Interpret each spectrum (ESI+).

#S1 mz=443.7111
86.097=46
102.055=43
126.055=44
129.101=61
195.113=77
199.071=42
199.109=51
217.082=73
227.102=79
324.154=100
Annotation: By mass alone: 102.055 C4H8NO2+, 86.097 C5H12N+. Formula: undetermined. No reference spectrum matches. RT = 2.8 min

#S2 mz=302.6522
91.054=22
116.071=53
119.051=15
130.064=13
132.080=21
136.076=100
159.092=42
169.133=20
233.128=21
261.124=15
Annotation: Formula: undetermined. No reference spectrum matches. RT = 2.9 min

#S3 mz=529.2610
102.054=31 [C4H8NO2+]
129.102=39 [C6H13N2O+]
155.081=40 [C7H11N2O2+]
181.098=38
183.076=52
199.071=48
201.122=100
229.117=63
286.138=93
399.151=39 [C19H24N2NaO6+]
Annotation: Ion formula probably C25H38N4NaO7+. Another ion of the same compound would help confirm this. (p = 0.87). RT = 2.5 min

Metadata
Source given for the study: environmental samples
Instrument: maXis
Preparation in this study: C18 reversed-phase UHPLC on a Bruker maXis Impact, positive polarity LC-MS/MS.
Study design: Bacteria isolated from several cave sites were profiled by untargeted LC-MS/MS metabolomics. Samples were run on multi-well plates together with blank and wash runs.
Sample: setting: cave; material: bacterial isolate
Title: Cave Bacteria Metabolic Profiling
Repository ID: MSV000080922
